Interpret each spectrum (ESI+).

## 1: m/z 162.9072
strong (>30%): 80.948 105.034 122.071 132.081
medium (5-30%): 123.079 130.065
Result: No confident formula. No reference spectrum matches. It comes off at 9.5 min.

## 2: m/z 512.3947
strong (>30%): 95.086 [C7H11+] 127.039 [C6H7O3+] 352.334
medium (5-30%): 81.070 [C6H9+] 83.086 [C6H11+] 85.101 [C6H13+] 87.044 [C4H7O2+] 97.101 [C7H13+] 99.044 [C5H7O2+] 109.101 [C8H13+] 127.076 [C7H11O2+] 149.133 [C11H17+] 154.063 [C8H10O3+•] 333.315 [C23H41O+ (C6H13NO5 lost)]
Result: Best ion formula, uncertain: C29H54NO6+. It comes off at 9.5 min.

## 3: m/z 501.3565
strong (>30%): 501.355 [C29H50NaO5+ precursor]
medium (5-30%): 375.287 [C22H40NaO3+ (C7H10O2 lost)] 457.366 [C28H50NaO3+ (CO2 lost)]
weak (<5%): 81.070 [C6H9+] 134.917
Result: Best ion formula, uncertain: C29H50NaO5+. Another ion of the same compound would help confirm this. It comes off at 9.5 min.

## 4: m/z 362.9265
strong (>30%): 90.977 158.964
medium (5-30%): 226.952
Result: Probably not a sample metabolite as such: salt cluster ion, C5H5O10Na6+. It comes off at 9.5 min.

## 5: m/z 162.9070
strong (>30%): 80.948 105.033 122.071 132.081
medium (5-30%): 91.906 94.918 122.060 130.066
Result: No confident formula. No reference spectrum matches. It comes off at 9.6 min.

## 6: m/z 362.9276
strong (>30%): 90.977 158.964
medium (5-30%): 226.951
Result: Probably not a sample metabolite as such: salt cluster ion, C5H5O10Na6+. It comes off at 9.7 min.

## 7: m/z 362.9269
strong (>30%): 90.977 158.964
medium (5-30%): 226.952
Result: Probably not a sample metabolite as such: salt cluster ion, C5H5O10Na6+. It comes off at 9.7 min.

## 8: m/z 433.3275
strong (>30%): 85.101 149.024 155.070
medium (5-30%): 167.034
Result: By mass alone: 155.070 C8H11O3+, 85.101 C6H13+. No confident formula. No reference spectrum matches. It comes off at 9.8 min.

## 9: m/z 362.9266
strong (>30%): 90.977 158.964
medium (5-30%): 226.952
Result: Probably not a sample metabolite as such: salt cluster ion, C5H5O10Na6+. It comes off at 9.8 min.

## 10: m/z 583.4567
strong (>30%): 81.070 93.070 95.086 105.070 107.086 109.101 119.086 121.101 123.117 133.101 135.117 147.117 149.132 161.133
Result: Tentative formulas, best first: C34H63O7+ (100% of fragment height). The first would be C34H62O7 as [M+H]+. If C34H63O7+: main product ions: 161.133 C12H17+, 149.132 C11H17+, 147.117 C11H15+, 135.117 C10H15+, 133.101 C10H13+, 123.117 C9H15+, 121.101 C9H13+, 119.086 C9H11+, 109.101 C8H13+, 107.086 C8H11+, 105.070 C8H9+, 95.086 C7H11+, 93.070 C7H9+, 81.070 C6H9+. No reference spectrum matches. It comes off at 9.9 min.

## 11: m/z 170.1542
strong (>30%): 128.143 [C8H18N+ (C2H2O lost)] 170.154 [C10H20NO+ precursor]
medium (5-30%): 111.117 [C8H15+ (C2H5NO lost)]
Result: C10H20NO+; most likely C10H19NO as [M+H]+. No structure assigned. It comes off at 9.9 min.

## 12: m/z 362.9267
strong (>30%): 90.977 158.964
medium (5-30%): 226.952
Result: Probably not a sample metabolite as such: salt cluster ion, C5H5O10Na6+. It comes off at 9.9 min.

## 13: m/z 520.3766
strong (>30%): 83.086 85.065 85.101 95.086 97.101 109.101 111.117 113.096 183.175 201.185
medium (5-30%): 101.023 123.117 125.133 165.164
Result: Tentative formulas, best first: C27H55NO6P+ (96% of fragment height); C34H50NO3+ (96% of fragment height). The first would be C27H54NO6P as [M+H]+. If C27H55NO6P+: assigned ions: 201.185 C12H25O2+, 183.175 C12H23O+, 165.164 C12H21+, 125.133 C9H17+, 123.117 C9H15+, 113.096 C7H13O+, 111.117 C8H15+, 109.101 C8H13+, 101.023 C4H5O3+, 97.101 C7H13+, 95.086 C7H11+, 85.101 C6H13+, 85.065 C5H9O+, 83.086 C6H11+. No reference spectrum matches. It comes off at 9.9 min.

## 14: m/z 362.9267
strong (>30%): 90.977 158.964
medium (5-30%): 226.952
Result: Probably not a sample metabolite as such: salt cluster ion, C5H5O10Na6+. It comes off at 10.0 min.

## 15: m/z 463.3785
strong (>30%): 83.086 [C6H11+] 90.977 95.086 [C7H11+] 97.101 [C7H13+] 109.101 [C8H13+] 111.117 [C8H15+] 125.060 [C7H9O2+] 127.039 [C6H7O3+] 137.060 [C8H9O2+] 167.070 [C9H11O3+] 403.357 [C27H47O2+ (C2H4O2 lost)]
medium (5-30%): 81.070 [C6H9+] 85.101 [C6H13+] 123.117 [C9H15+]
Result: C29H51O4+; most likely C29H50O4 as [M+H]+. No structure assigned. It comes off at 10.1 min.
Structure candidates for C29H50O4 [M+H]+, most likely first: Alpha-Tocospiro A, CC(=O)C1(O)C(C)=C(C)C(=O)C12CCC(C)(CCCC(C)CCCC(C)CCCC(C)C)O2 6%; CC(=O)C12OC(C)(CCCC(C)CCCC(C)CCCC(C)C)CCC1(O)C(=O)C(C)=C2C 5%; CC1=C(C)C(=O)C2(CCC(C)(O)CCCC(C)CCCC(C)CCCC(C)C)OC2(C)C1=O 5%; not listed 84%

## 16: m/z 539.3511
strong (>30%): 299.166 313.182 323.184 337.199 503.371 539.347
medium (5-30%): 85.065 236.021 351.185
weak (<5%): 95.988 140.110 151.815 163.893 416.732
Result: By mass alone: 85.065 C5H9O+. No confident formula. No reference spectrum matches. It comes off at 10.1 min.

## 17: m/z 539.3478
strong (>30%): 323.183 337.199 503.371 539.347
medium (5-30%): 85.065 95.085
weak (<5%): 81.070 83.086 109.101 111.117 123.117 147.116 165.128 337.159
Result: Mass differences fit HCl to 503.371. By mass alone: 165.128 C11H17O+, 111.117 C8H15+, 109.101 C8H13+, 95.085 C7H11+, 85.065 C5H9O+, 83.086 C6H11+, 81.070 C6H9+. No confident formula. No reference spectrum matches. It comes off at 10.2 min.

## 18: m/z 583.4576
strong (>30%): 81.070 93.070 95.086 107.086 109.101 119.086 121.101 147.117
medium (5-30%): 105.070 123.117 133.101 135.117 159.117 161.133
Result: Tentative formulas, best first: C34H63O7+ (100% of fragment height). The first would be C34H62O7 as [M+H]+. If C34H63O7+: fragments: 161.133 C12H17+, 159.117 C12H15+, 147.117 C11H15+, 135.117 C10H15+, 133.101 C10H13+, 123.117 C9H15+, 121.101 C9H13+, 119.086 C9H11+, 109.101 C8H13+, 107.086 C8H11+, 105.070 C8H9+, 95.086 C7H11+, 93.070 C7H9+, 81.070 C6H9+. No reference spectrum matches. It comes off at 10.2 min.

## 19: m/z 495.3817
strong (>30%): 495.382 [C31H52NaO3+ precursor]
medium (5-30%): 215.141 [C13H20NaO+]
weak (<5%): 104.893 454.340 [C28H47NaO3+•]
Result: Best ion formula, uncertain: C31H52NaO3+. It comes off at 10.2 min.

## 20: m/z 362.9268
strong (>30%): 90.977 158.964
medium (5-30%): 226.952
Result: Reads as inorganic or metal-containing ion. It comes off at 10.2 min.

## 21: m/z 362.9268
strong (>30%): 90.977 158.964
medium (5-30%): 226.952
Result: Reads as inorganic or metal-containing ion. It comes off at 10.3 min.

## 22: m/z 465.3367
strong (>30%): 81.070 [C6H9+] 95.086 [C7H11+] 111.117 [C8H15+] 225.091 [C15H13O2+]
medium (5-30%): 83.086 [C6H11+] 97.101 [C7H13+] 109.101 [C8H13+] 123.117 [C9H15+] 137.133 [C10H17+] 151.148 [C11H19+] 207.211 [C15H27+] 223.112 [C16H15O+] 241.122 [C16H17O2+]
weak (<5%): 125.133 [C9H17+]
Result: Best ion formula, uncertain: C31H45O3+. This scan alone may not settle the call. It comes off at 10.3 min.

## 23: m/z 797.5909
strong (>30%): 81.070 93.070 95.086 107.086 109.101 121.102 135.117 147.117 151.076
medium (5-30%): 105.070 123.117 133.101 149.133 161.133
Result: Composition C45H83NO8P+; not identified further. Class: Glycerophospholipids. What was isolated is the M+1 isotope of that ion. It comes off at 10.3 min.

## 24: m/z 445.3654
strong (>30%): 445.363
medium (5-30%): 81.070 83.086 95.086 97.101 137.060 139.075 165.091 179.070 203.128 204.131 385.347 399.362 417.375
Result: By mass alone: 97.101 C7H13+, 95.086 C7H11+, 83.086 C6H11+, 81.070 C6H9+. No confident formula. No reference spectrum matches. It comes off at 10.3 min.

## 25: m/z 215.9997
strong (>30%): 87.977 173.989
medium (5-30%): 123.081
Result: Mass differences fit C2H2O to 173.989. No confident formula. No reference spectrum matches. It comes off at 10.4 min.

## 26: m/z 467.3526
strong (>30%): 81.070 [C6H9+] 82.074 95.086 [C7H11+] 187.076 [C12H11O2+] 188.079 242.126 243.128
medium (5-30%): 83.086 [C6H11+] 96.089 97.101 [C7H13+] 109.101 [C8H13+] 123.117 [C9H15+] 241.122 [C16H17O2+] 451.348
Result: Best ion formula, uncertain: C31H47O3+. It comes off at 10.4 min.
Structure candidates for C31H46O3 [M+H]+, most likely first: CC(=CCC1=C(C)C(=O)c2ccccc2C1=O)CC(O)CC(C)CCCC(C)CCCC(C)C 14%; CC(C)=CCCC(C)=CCC12C(=O)CC(=O)C(CC=C(C)C)(CC(CC=C(C)C)C1(C)C)C2=O 13%; CC(C)=CCCC(C)=CCC1CC2(CC=C(C)C)C(=O)CC(=O)C(CC=C(C)C)(C2=O)C1(C)C 12%; CC(C)=CCCC(C)=CCC12CC(CC=C(C)C)C(C)(C)C(CC=C(C)C)(C(=O)CC1=O)C2=O 8%; not listed 53%

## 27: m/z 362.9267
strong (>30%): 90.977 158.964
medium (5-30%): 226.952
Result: Probably not a sample metabolite as such: salt cluster ion, C5H5O10Na6+. It comes off at 10.4 min.

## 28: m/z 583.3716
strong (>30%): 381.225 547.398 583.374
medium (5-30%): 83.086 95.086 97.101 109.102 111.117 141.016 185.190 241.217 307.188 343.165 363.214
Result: By mass alone: 111.117 C8H15+, 109.102 C8H13+, 97.101 C7H13+, 95.086 C7H11+, 83.086 C6H11+. No confident formula. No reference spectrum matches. It comes off at 10.4 min.

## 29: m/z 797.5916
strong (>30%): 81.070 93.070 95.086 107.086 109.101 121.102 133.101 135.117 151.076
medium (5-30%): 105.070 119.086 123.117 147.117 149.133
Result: By mass alone: 149.133 C11H17+, 147.117 C11H15+, 135.117 C10H15+, 133.101 C10H13+, 123.117 C9H15+, 121.102 C9H13+, 119.086 C9H11+, 109.101 C8H13+, 107.086 C8H11+, 105.070 C8H9+, 95.086 C7H11+, 93.070 C7H9+, 81.070 C6H9+. No confident formula. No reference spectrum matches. It comes off at 10.4 min.

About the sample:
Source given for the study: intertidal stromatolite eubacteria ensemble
Acquired on: Q Exactive
Preparation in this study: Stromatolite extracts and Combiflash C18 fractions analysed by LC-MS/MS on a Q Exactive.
Run details: setting: intertidal pool
Dataset: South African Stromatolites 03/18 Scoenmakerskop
